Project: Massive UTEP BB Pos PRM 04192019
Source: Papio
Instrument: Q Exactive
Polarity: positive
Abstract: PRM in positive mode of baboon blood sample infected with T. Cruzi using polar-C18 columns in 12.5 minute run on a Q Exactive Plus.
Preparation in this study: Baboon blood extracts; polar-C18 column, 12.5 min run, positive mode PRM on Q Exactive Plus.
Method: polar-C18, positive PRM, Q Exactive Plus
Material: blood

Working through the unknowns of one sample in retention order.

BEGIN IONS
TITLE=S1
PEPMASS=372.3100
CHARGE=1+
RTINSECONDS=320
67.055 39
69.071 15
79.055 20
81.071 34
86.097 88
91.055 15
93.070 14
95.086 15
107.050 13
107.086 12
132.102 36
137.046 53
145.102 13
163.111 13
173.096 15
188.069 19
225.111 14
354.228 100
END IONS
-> Best ion formula, uncertain: C21H42NO4+. This scan alone may not settle the call.
Fragment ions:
- 67.055 C5H7+
- 69.071 C5H9+
- 79.055 C6H7+
- 81.071 C6H9+
- 86.097 C5H12N+
- 91.055 C7H7+
- 93.070 C7H9+
- 95.086 C7H11+
- 107.050 C7H7O+
- 107.086 C8H11+
- 132.102 C6H14NO2+
- 145.102 C11H13+
- 163.111 C11H15O+
- 173.096 C12H13O+ (C9H29NO3 lost)

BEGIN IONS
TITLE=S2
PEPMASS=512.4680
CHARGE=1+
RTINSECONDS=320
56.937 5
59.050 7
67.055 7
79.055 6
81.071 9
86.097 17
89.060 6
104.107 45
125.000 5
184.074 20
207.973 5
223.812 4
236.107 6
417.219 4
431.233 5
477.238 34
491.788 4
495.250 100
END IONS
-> Small ions: 104.107 C5H14NO+, 89.060 C4H9O2+, 86.097 C5H12N+, 81.071 C6H9+, 79.055 C6H7+, 67.055 C5H7+, 59.050 C3H7O+. Commonly read as 104.107 (choline), though other structures fit.

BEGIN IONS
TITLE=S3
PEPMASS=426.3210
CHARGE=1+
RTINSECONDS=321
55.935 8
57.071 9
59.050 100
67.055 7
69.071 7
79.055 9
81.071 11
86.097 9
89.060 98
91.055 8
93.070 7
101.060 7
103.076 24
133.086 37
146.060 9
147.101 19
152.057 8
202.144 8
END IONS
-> Best ion formula, uncertain: C24H44NO5+.
Fragment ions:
- 57.071 C4H9+
- 59.050 C3H7O+
- 67.055 C5H7+
- 69.071 C5H9+
- 79.055 C6H7+
- 81.071 C6H9+
- 86.097 C5H12N+
- 91.055 C7H7+
- 93.070 C7H9+
- 101.060 C5H9O2+
- 103.076 C5H11O2+
- 146.060 C9H8NO+
- 147.101 C7H15O3+
- 152.057 C4H10NO5+
- 202.144 C10H20NO3+

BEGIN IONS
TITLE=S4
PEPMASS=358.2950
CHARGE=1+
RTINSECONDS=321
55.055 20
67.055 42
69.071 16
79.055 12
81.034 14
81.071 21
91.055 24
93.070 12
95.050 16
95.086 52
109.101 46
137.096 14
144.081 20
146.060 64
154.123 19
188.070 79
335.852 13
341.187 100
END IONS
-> Best ion formula, uncertain: C20H40NO4+. This scan alone may not settle the call.
Fragment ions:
- 55.055 C4H7+
- 67.055 C5H7+
- 69.071 C5H9+
- 79.055 C6H7+
- 81.034 C5H5O+
- 81.071 C6H9+
- 91.055 C7H7+
- 93.070 C7H9+
- 95.050 C6H7O+
- 95.086 C7H11+
- 109.101 C8H13+
- 137.096 C9H13O+
- 144.081 C10H10N+
- 154.123 C9H16NO+

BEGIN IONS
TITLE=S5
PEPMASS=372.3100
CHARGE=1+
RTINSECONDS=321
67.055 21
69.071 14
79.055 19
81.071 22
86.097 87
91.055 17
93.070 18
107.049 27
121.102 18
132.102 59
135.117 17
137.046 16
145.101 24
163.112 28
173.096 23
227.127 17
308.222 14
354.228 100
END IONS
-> Best ion formula, uncertain: C21H42NO4+. This scan alone may not settle the call.
Fragment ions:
- 67.055 C5H7+
- 69.071 C5H9+
- 79.055 C6H7+
- 81.071 C6H9+
- 86.097 C5H12N+
- 91.055 C7H7+
- 93.070 C7H9+
- 107.049 C7H7O+
- 121.102 C9H13+
- 132.102 C6H14NO2+
- 135.117 C10H15+
- 145.101 C11H13+
- 163.112 C11H15O+
- 173.096 C12H13O+ (C9H29NO3 lost)

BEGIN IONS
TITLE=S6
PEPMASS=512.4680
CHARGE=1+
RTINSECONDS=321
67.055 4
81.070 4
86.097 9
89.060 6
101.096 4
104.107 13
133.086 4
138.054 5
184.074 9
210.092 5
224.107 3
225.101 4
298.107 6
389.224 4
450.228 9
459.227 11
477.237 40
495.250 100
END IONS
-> Small ions: 104.107 C5H14NO+, 89.060 C4H9O2+, 86.097 C5H12N+.

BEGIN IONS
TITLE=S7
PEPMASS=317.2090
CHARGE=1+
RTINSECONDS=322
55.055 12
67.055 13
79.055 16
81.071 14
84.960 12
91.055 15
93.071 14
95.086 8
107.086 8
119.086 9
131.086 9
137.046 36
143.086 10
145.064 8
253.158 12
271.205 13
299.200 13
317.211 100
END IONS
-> The ion is C20H29O3+. This scan alone may not settle the call.
Ranked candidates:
- 8% 15-deoxy-PGJ2, CCCCCC=CC=C1C(=O)C=CC1CC=CCCCC(=O)O as [M+H]+
- 4% CCC=CCC1C(=O)C=CC1CC=CCC=CCCCC(=O)O as [M+H]+
- 3% Prostaglandin E2, CCCCCC(O)C=CC1C(O)CC(=O)C1CC=CCCCC(=O)O as [M+H-2H2O]+
- 3% 8-J2-IsoP, CCCCCC1C(=O)C=CC1C=CC(O)CC=CCCCC(=O)O as [M+H-H2O]+
- 82% none of these
Fragment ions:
- 55.055 C4H7+
- 67.055 C5H7+
- 79.055 C6H7+
- 81.071 C6H9+
- 91.055 C7H7+
- 93.071 C7H9+
- 95.086 C7H11+
- 107.086 C8H11+
- 119.086 C9H11+ (C11H18O3 lost)
- 131.086 C10H11+ (C10H18O3 lost)
- 143.086 C11H11+ (C9H18O3 lost)
- 145.064 C10H9O+ (C10H20O2 lost)
- 253.158 C18H21O+ (C2H8O2 lost)
- 271.205 C19H27O+ (CH2O2 lost)
- 299.200 C20H27O2+ (H2O lost)
- 317.211 precursor

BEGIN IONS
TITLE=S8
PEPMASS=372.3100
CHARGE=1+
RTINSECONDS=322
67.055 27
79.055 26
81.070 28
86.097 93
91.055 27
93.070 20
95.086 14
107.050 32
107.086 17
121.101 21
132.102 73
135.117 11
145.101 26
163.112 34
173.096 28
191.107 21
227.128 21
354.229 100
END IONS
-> Best ion formula, uncertain: C21H42NO4+. This scan alone may not settle the call.
Fragment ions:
- 67.055 C5H7+
- 79.055 C6H7+
- 81.070 C6H9+
- 86.097 C5H12N+
- 91.055 C7H7+
- 93.070 C7H9+
- 95.086 C7H11+
- 107.050 C7H7O+
- 107.086 C8H11+
- 121.101 C9H13+
- 132.102 C6H14NO2+
- 135.117 C10H15+
- 145.101 C11H13+
- 163.112 C11H15O+
- 173.096 C12H13O+ (C9H29NO3 lost)
- 191.107 C12H15O2+ (C9H27NO2 lost)

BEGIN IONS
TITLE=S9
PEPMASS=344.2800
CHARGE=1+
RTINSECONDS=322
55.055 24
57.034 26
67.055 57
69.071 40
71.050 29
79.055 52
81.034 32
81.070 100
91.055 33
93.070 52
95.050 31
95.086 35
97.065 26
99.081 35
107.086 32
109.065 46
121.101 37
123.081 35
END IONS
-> Best ion formula, uncertain: C19H38NO4+.
Fragment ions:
- 55.055 C4H7+
- 57.034 C3H5O+
- 67.055 C5H7+
- 69.071 C5H9+
- 71.050 C4H7O+
- 79.055 C6H7+
- 81.034 C5H5O+
- 81.070 C6H9+
- 91.055 C7H7+
- 93.070 C7H9+
- 95.050 C6H7O+
- 95.086 C7H11+
- 97.065 C6H9O+
- 99.081 C6H11O+
- 107.086 C8H11+
- 109.065 C7H9O+
- 121.101 C9H13+
- 123.081 C8H11O+

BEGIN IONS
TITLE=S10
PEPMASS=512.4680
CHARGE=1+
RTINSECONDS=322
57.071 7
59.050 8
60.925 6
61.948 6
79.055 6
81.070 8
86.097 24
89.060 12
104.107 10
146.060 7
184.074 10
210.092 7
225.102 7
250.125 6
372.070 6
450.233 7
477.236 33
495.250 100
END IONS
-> Best ion formula, uncertain: C31H62NO4+. This spectrum alone may not be enough to confirm it. Much of the strong signal is not assigned to this ion.

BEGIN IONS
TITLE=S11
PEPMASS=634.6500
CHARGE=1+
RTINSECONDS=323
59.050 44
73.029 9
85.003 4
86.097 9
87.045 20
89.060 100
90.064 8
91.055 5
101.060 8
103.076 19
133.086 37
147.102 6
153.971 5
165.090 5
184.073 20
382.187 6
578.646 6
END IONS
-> Small ions: 89.060 C4H9O2+, 87.045 C4H7O2+, 86.097 C5H12N+, 73.029 C3H5O2+, 59.050 C3H7O+. Commonly read as 89.060 (polyethylene glycol unit), though other structures fit.

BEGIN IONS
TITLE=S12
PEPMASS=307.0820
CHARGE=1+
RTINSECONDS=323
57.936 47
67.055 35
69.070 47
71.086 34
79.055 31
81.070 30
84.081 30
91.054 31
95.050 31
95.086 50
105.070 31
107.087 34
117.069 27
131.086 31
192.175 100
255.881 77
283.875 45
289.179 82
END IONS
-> Best ion formula, uncertain: C16H11N4O3+. This spectrum alone may not be enough to confirm it.

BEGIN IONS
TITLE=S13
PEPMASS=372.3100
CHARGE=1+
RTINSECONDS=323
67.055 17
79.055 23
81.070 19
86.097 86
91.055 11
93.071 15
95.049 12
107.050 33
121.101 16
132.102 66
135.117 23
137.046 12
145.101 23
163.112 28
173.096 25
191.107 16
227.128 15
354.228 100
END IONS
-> Best ion formula, uncertain: C21H42NO4+. This scan alone may not settle the call.
Fragment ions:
- 67.055 C5H7+
- 79.055 C6H7+
- 81.070 C6H9+
- 86.097 C5H12N+
- 91.055 C7H7+
- 93.071 C7H9+
- 95.049 C6H7O+
- 107.050 C7H7O+
- 121.101 C9H13+
- 132.102 C6H14NO2+
- 135.117 C10H15+
- 145.101 C11H13+
- 163.112 C11H15O+
- 173.096 C12H13O+ (C9H29NO3 lost)
- 191.107 C12H15O2+ (C9H27NO2 lost)

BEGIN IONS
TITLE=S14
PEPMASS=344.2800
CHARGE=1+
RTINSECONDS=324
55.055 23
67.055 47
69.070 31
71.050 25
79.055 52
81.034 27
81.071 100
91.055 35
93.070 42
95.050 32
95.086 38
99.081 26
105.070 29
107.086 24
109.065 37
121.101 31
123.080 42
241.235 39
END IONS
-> Best ion formula, uncertain: C19H38NO4+.
Fragment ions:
- 55.055 C4H7+
- 67.055 C5H7+
- 69.070 C5H9+
- 71.050 C4H7O+
- 79.055 C6H7+
- 81.034 C5H5O+
- 81.071 C6H9+
- 91.055 C7H7+
- 93.070 C7H9+
- 95.050 C6H7O+
- 95.086 C7H11+
- 99.081 C6H11O+
- 105.070 C8H9+
- 107.086 C8H11+
- 109.065 C7H9O+
- 121.101 C9H13+
- 123.080 C8H11O+

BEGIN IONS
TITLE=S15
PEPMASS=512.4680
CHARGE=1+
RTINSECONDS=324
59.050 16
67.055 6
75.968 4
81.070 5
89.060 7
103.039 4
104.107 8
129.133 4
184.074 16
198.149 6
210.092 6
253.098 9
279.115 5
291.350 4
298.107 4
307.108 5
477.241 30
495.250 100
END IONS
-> Small ions: 104.107 C5H14NO+, 89.060 C4H9O2+, 67.055 C5H7+, 59.050 C3H7O+.

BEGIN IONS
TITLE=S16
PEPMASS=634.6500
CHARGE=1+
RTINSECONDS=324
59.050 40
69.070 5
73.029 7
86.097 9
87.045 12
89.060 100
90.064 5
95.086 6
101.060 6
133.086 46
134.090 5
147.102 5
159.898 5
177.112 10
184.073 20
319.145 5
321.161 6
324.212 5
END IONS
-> Small ions: 95.086 C7H11+, 89.060 C4H9O2+, 87.045 C4H7O2+, 86.097 C5H12N+, 73.029 C3H5O2+, 69.070 C5H9+, 59.050 C3H7O+. Commonly read as 89.060 (polyethylene glycol unit), though other structures fit.

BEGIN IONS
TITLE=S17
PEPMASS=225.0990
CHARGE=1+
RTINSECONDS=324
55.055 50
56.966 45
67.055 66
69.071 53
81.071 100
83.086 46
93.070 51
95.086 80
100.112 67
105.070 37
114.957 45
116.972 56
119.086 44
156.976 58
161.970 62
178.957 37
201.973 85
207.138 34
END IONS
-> Small ions: 119.086 C9H11+, 105.070 C8H9+, 100.112 C6H14N+, 95.086 C7H11+, 93.070 C7H9+, 83.086 C6H11+, 81.071 C6H9+, 69.071 C5H9+, 67.055 C5H7+, 55.055 C4H7+.

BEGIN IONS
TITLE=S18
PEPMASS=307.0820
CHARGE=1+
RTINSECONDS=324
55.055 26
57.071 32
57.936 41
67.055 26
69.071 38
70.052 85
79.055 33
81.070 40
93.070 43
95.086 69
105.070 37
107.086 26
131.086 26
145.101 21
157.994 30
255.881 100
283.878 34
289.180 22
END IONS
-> Best ion formula, uncertain: C16H11N4O3+. This spectrum alone may not be enough to confirm it.

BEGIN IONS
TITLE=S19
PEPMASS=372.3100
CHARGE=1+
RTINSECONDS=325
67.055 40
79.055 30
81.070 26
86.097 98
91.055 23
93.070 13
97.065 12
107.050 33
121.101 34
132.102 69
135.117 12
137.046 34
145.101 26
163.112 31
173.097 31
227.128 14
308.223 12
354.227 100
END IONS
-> Best ion formula, uncertain: C21H42NO4+. This scan alone may not settle the call.
Fragment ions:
- 67.055 C5H7+
- 79.055 C6H7+
- 81.070 C6H9+
- 86.097 C5H12N+
- 91.055 C7H7+
- 93.070 C7H9+
- 97.065 C6H9O+
- 107.050 C7H7O+
- 121.101 C9H13+
- 132.102 C6H14NO2+
- 135.117 C10H15+
- 145.101 C11H13+
- 163.112 C11H15O+
- 173.097 C12H13O+ (C9H29NO3 lost)

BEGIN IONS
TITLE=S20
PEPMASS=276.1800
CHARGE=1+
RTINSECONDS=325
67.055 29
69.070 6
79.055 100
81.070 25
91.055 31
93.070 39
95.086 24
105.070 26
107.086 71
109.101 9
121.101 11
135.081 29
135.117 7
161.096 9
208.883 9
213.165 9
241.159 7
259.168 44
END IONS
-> Best ion formula, uncertain: C13H26NO5+.
Fragment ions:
- 67.055 C5H7+
- 69.070 C5H9+
- 79.055 C6H7+ (C7H19NO5 lost)
- 81.070 C6H9+ (C7H17NO5 lost)
- 91.055 C7H7+ (C6H19NO5 lost)
- 93.070 C7H9+ (C6H17NO5 lost)
- 95.086 C7H11+ (C6H15NO5 lost)
- 105.070 C8H9+ (C5H17NO5 lost)
- 107.086 C8H11+ (C5H15NO5 lost)
- 109.101 C8H13+ (C5H13NO5 lost)
- 121.101 C9H13+ (C4H13NO5 lost)
- 135.081 C9H11O+ (C4H15NO4 lost)
- 135.117 C10H15+ (C3H11NO5 lost)
- 161.096 C11H13O+ (C2H13NO4 lost)

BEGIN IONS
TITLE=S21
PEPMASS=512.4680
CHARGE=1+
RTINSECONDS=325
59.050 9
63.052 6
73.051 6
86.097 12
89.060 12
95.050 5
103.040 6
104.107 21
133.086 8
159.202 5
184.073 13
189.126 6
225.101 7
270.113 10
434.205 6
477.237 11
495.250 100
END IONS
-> Small ions: 104.107 C5H14NO+, 89.060 C4H9O2+, 86.097 C5H12N+, 59.050 C3H7O+. Commonly read as 104.107 (choline), though other structures fit.

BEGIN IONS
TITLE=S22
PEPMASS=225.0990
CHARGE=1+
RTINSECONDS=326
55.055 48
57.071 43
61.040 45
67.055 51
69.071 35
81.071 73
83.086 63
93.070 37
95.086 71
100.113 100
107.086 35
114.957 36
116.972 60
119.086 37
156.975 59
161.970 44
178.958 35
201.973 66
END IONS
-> Small ions: 119.086 C9H11+, 107.086 C8H11+, 100.113 C6H14N+, 95.086 C7H11+, 93.070 C7H9+, 83.086 C6H11+, 81.071 C6H9+, 69.071 C5H9+, 67.055 C5H7+, 57.071 C4H9+, 55.055 C4H7+.

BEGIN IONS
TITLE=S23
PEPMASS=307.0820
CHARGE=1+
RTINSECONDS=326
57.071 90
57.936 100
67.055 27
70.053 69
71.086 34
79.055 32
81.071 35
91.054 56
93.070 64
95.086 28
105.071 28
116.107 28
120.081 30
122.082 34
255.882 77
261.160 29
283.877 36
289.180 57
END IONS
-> Small ions: 122.082 C4H12NO3+, 120.081 C8H10N+, 105.071 C8H9+, 95.086 C7H11+, 93.070 C7H9+, 91.054 C7H7+, 81.071 C6H9+, 79.055 C6H7+, 71.086 C5H11+, 67.055 C5H7+, 57.071 C4H9+. Commonly read as 120.081 (phenylalanine immonium), 91.054 (benzyl or tropylium), though other structures fit.

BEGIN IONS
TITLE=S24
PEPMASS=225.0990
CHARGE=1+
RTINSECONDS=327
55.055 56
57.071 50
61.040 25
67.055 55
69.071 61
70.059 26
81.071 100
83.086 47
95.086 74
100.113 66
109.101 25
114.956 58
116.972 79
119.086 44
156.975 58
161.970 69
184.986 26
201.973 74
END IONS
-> Small ions: 119.086 C9H11+, 109.101 C8H13+, 100.113 C6H14N+, 95.086 C7H11+, 83.086 C6H11+, 81.071 C6H9+, 69.071 C5H9+, 67.055 C5H7+, 57.071 C4H9+, 55.055 C4H7+.

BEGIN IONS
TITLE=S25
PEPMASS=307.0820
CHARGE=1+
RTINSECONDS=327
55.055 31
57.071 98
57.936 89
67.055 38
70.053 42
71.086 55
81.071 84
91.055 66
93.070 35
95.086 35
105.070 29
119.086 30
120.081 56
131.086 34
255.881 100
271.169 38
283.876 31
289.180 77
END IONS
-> Best ion formula, uncertain: C16H11N4O3+. This spectrum alone may not be enough to confirm it.
